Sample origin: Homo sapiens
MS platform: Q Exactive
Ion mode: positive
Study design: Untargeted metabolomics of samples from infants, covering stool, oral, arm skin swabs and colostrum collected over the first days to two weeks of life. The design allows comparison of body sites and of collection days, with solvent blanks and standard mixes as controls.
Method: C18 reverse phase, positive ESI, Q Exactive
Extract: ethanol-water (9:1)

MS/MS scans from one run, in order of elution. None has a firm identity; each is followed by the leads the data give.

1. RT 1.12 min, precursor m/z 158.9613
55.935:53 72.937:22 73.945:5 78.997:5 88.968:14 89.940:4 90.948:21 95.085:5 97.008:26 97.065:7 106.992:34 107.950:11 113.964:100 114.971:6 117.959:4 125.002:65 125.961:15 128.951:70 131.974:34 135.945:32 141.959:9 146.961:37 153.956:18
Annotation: Likely inorganic or metal-containing ion. (p = 0.80)

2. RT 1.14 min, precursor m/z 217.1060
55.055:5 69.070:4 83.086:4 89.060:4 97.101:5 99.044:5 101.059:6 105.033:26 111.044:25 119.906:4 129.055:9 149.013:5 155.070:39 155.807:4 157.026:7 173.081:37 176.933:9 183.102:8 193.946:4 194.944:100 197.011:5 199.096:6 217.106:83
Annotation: Ion formula probably C10H17O5+. This spectrum alone may not be enough to confirm it. (p = 0.72).
Assigned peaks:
  m/z 55.055 C4H7+ (C6H10O5 lost)
  m/z 69.070 C5H9+ (C5H8O5 lost)
  m/z 83.086 C6H11+ (C4H6O5 lost)
  m/z 89.060 C4H9O2+ (C6H8O3 lost)
  m/z 97.101 C7H13+ (C3H4O5 lost)
  m/z 99.044 C5H7O2+ (C5H10O3 lost)
  m/z 101.059 C5H9O2+ (C5H8O3 lost)
  m/z 105.033 C7H5O+ (C3H12O4 lost)
  m/z 111.044 C6H7O2+ (C4H10O3 lost)
  m/z 129.055 C6H9O3+ (C4H8O2 lost)
  m/z 155.070 C8H11O3+ (C2H6O2 lost)
  m/z 173.081 C8H13O4+ (C2H4O lost)
  m/z 199.096 C10H15O4+ (H2O lost)
  m/z 217.106 precursor

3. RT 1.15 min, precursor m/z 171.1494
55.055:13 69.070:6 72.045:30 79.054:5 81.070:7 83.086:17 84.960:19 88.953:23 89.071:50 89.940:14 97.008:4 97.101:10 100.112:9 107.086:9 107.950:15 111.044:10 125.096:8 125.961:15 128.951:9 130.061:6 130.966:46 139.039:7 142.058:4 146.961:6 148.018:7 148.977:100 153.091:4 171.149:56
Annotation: Ion formula probably C9H19N2O+. Some main peaks are unassigned, so the spectrum may be mixed.

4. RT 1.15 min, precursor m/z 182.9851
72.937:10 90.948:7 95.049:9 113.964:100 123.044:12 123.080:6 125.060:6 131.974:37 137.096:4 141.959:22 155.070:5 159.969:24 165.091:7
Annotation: Reads as iron adduct ion (FeC5H7N2O2+). A better scan would help confirm this. (p = 0.92)

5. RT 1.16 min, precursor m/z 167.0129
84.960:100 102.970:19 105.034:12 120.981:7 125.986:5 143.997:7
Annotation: Likely inorganic or metal-containing ion. (p = 0.80)

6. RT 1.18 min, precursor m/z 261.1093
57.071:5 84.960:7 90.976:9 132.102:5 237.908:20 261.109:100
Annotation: Ion formula C13H18NaO4+; adduct and structure open. Another ion of the same compound would help confirm this.

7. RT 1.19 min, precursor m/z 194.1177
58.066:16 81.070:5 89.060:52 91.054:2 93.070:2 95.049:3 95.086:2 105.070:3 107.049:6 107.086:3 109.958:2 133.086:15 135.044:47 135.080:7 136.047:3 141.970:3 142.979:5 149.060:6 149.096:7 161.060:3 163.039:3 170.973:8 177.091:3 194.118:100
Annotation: Ion formula C11H16NO2+; adduct and structure open. A better scan would help confirm this. (p = 0.98).
Assigned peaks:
  m/z 58.066 C3H8N+ (C8H8O2 lost)
  m/z 81.070 C6H9+ (C5H7NO2 lost)
  m/z 91.054 C7H7+ (C4H9NO2 lost)
  m/z 93.070 C7H9+ (C4H7NO2 lost)
  m/z 95.049 C6H7O+ (C5H9NO lost)
  m/z 95.086 C7H11+ (C4H5NO2 lost)
  m/z 105.070 C8H9+ (C3H7NO2 lost)
  m/z 107.049 C7H7O+ (C4H9NO lost)
  m/z 107.086 C8H11+ (C3H5NO2 lost)
  m/z 135.044 C8H7O2+ (C3H9N lost)
  m/z 135.080 C9H11O+ (C2H5NO lost)
  m/z 149.060 C9H9O2+ (C2H7N lost)
  m/z 149.096 C10H13O+ (CH3NO lost)
  m/z 177.091 C11H13O2+ (NH3 lost)
  m/z 194.118 precursor

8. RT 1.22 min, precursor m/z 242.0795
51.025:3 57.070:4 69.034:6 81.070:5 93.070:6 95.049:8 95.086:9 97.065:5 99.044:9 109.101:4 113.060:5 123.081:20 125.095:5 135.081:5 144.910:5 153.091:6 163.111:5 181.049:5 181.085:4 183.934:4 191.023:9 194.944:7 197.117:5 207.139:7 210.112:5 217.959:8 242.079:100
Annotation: Ion formula probably C12H13NNaO3+. (p = 0.53).
Assigned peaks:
  m/z 57.070 C4H9+ (C8H4NNaO3 lost)
  m/z 69.034 C4H5O+ (C8H8NNaO2 lost)
  m/z 81.070 C6H9+ (C6H4NNaO3 lost)
  m/z 93.070 C7H9+ (C5H4NNaO3 lost)
  m/z 95.049 C6H7O+ (C6H6NNaO2 lost)
  m/z 95.086 C7H11+ (C5H2NNaO3 lost)
  m/z 97.065 C6H9O+ (C6H4NNaO2 lost)
  m/z 99.044 C5H7O2+ (C7H6NNaO lost)
  m/z 113.060 C6H9O2+ (C6H4NNaO lost)
  m/z 123.081 C8H11O+ (C4H2NNaO2 lost)
  m/z 135.081 C9H11O+ (C3H2NNaO2 lost)
  m/z 181.049 C10H8NNaO+•
  m/z 242.079 precursor
